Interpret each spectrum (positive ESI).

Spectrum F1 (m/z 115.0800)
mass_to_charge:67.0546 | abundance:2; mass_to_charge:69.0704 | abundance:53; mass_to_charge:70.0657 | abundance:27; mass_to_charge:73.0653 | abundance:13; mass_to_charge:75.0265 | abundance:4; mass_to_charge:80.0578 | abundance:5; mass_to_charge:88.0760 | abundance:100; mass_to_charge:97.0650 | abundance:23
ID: No confident formula. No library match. tR 4.6 min.

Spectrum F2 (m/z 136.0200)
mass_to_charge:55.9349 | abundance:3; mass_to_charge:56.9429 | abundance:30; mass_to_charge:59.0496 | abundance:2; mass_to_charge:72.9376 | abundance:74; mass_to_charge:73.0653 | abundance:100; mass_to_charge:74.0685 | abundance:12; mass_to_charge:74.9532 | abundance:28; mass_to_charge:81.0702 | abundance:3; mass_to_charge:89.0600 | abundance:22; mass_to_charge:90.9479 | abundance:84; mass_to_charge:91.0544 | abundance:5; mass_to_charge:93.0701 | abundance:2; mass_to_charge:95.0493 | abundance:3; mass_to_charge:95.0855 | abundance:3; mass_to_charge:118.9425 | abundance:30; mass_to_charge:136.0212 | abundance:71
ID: No confident formula. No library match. tR 4.6 min.

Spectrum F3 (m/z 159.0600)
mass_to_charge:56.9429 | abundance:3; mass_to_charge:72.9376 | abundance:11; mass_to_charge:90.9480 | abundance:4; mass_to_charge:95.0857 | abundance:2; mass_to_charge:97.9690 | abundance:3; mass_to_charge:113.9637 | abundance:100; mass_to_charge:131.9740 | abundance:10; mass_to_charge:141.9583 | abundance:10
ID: Likely inorganic or metal-containing ion. Confidence 0.80. tR 4.6 min.

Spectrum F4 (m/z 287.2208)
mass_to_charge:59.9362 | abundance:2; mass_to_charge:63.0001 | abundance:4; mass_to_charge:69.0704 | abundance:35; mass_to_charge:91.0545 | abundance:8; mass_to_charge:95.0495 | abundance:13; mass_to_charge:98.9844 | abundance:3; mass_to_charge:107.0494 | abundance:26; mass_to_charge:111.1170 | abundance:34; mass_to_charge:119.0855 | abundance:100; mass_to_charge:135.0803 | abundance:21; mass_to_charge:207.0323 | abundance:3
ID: Likely 2,2,4-Trimethyl-1,3-pentadienol diisobutyrate, CC(C)C(=O)OCC(C)(C)C(OC(=O)C(C)C)C(C)C (C16H30O4, [M+H]+). Confidence 0.81. tR 4.6 min.
Possible structures for C16H30O4 [M+H]+ (probability): 0.81 2,2,4-Trimethyl-1,3-pentadienol diisobutyrate, CC(C)C(=O)OCC(C)(C)C(OC(=O)C(C)C)C(C)C; 0.19 something else
Fragment ions: 135.0803 C9H11O+; 119.0855 C9H11+; 111.1170 C8H15+; 107.0494 C7H7O+; 95.0495 C6H7O+; 91.0545 C7H7+; 69.0704 C5H9+

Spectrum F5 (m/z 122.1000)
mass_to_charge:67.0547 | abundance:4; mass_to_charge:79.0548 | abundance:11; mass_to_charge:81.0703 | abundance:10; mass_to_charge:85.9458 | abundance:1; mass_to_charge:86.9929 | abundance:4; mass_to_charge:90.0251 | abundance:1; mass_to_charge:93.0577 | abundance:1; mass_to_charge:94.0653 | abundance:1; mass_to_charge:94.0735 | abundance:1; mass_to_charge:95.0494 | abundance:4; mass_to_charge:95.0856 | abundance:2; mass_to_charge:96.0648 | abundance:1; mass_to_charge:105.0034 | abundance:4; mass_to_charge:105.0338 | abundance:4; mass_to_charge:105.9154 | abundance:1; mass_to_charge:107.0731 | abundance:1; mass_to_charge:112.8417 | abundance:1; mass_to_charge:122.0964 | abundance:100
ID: No confident formula. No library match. tR 4.6 min.

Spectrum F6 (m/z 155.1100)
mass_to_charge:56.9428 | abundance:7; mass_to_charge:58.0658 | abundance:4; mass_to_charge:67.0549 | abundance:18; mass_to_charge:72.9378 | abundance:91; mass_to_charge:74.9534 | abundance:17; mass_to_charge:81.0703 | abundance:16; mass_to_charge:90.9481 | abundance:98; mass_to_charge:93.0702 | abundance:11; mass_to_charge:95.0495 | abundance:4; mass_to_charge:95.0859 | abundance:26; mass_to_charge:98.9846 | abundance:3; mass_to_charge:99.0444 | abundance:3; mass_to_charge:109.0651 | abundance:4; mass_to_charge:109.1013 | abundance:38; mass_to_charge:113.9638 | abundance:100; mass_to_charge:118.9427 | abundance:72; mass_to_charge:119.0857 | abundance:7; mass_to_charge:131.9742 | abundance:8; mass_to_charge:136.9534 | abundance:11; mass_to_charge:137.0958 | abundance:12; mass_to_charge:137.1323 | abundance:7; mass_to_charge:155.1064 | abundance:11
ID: No confident formula. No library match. tR 4.6 min.

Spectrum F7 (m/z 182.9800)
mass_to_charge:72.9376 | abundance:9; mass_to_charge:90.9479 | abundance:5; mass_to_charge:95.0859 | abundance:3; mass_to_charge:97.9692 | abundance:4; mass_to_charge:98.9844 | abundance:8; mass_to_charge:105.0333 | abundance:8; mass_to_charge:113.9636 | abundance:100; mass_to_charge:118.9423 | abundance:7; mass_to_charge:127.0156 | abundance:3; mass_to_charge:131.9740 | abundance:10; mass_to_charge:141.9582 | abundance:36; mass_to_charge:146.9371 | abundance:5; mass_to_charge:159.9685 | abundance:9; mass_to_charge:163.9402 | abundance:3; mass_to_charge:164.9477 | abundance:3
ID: Likely inorganic or metal-containing ion. Confidence 0.80. tR 4.6 min.

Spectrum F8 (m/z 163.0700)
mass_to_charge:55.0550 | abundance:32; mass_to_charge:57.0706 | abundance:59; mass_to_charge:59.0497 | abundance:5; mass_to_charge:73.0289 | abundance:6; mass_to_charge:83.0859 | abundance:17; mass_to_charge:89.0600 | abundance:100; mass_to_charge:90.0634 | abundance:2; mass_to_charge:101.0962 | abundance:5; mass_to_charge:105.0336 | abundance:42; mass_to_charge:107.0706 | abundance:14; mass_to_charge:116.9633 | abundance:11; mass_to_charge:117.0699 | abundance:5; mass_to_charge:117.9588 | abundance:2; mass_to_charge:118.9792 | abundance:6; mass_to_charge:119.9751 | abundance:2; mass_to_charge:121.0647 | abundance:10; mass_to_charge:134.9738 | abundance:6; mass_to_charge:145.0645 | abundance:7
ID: Low-mass fragments fit 107.0706 C4H11O3+, 89.0600 C4H9O2+, 73.0289 C3H5O2+. No confident formula. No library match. tR 4.6 min.

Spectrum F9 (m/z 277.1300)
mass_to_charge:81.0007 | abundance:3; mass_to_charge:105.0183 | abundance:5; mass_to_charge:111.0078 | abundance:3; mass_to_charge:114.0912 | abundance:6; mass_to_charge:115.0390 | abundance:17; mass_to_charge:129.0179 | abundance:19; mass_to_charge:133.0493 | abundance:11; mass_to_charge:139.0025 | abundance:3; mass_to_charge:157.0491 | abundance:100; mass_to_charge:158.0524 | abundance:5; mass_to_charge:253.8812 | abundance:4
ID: Low-mass fragments fit 115.0390 C5H7O3+, 105.0183 C3H5O4+. No confident formula. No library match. tR 4.6 min.

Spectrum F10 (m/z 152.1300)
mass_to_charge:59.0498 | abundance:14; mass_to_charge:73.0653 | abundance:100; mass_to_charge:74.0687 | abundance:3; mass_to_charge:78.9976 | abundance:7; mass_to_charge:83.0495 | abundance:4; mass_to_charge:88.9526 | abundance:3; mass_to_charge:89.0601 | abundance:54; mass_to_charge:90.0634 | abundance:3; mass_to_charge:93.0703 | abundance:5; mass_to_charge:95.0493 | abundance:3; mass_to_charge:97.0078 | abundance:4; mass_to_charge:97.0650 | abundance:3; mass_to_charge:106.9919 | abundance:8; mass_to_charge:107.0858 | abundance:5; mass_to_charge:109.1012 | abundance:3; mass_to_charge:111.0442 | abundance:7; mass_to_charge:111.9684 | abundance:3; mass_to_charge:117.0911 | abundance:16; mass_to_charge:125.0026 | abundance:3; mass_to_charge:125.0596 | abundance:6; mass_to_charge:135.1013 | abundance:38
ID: Low-mass fragments fit 93.0703 C7H9+. No confident formula. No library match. tR 4.7 min.

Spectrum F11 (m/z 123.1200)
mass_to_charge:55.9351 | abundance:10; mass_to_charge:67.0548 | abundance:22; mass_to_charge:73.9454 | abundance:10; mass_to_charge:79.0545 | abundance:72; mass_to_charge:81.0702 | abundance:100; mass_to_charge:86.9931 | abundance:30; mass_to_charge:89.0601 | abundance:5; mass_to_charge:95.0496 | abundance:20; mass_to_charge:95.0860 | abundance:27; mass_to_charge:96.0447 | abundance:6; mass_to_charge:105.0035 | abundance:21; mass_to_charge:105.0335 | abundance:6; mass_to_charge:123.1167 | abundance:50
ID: No confident formula. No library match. tR 4.7 min.

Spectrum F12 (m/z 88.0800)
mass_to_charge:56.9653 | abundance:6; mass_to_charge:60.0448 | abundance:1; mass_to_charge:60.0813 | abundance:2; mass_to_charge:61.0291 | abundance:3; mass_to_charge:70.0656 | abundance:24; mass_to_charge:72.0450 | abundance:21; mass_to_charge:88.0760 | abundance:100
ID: No confident formula. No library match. tR 4.7 min.

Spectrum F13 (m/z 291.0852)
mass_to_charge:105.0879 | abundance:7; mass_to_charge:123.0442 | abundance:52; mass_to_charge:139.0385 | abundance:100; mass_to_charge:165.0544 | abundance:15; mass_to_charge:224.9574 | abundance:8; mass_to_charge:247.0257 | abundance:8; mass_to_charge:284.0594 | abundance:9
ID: Likely epicatechin, Oc1cc(O)c2c(c1)OC(c1ccc(O)c(O)c1)C(O)C2 (C15H14O6, [M+H]+). Class: Flavonoids. Confidence 0.80. tR 4.7 min.
Possible structures for C15H14O6 [M+H]+ (probability): 0.80 epicatechin, Oc1cc(O)c2c(c1)OC(c1ccc(O)c(O)c1)C(O)C2; 0.20 something else
Fragment ions: 165.0544 C9H9O3+; 139.0385 C7H7O3+; 123.0442 C7H7O2+

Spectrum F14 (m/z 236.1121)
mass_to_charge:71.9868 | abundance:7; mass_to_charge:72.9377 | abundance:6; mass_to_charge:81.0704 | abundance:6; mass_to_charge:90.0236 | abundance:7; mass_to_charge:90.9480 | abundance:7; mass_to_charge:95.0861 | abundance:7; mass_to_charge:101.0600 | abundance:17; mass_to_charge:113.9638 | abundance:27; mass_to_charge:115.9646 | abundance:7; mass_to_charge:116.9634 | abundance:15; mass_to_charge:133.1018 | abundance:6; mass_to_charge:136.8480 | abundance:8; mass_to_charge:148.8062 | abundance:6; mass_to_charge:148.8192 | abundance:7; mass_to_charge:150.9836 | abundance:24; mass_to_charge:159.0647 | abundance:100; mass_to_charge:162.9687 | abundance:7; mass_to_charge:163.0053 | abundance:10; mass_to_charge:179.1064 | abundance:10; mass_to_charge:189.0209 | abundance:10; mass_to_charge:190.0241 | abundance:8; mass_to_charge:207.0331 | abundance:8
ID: Tentatively triacetin, CC(=O)OCC(COC(C)=O)OC(C)=O (C9H14O6, [M+NH4]+). Confidence 0.55. tR 4.7 min.
Possible structures for C9H14O6 [M+NH4]+ (probability): 0.55 triacetin, CC(=O)OCC(COC(C)=O)OC(C)=O; 0.08 1,1-diacetyloxypropan-2-yl acetate, CC(=O)OC(C)C(OC(C)=O)OC(C)=O; 0.37 something else
Fragment ions: 159.0647 C7H11O4+ loss of C2H7NO2; 101.0600 C5H9O2+; 95.0861 C7H11+; 81.0704 C6H9+

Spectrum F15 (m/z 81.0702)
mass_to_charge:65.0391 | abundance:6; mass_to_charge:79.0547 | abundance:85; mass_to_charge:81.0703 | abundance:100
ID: Composition C6H9+; not identified further. A better scan would help confirm this. tR 4.7 min.

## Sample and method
The study covers: Bacteria, Fungi
Mass spectrometer: Q Exactive Plus
Preparation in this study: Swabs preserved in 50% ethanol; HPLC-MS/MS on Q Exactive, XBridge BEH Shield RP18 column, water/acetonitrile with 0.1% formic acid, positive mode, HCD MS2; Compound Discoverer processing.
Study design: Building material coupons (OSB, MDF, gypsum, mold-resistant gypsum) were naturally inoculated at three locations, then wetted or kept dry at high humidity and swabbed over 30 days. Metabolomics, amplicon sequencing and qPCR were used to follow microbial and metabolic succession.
Material: building material coupon swab
Setting: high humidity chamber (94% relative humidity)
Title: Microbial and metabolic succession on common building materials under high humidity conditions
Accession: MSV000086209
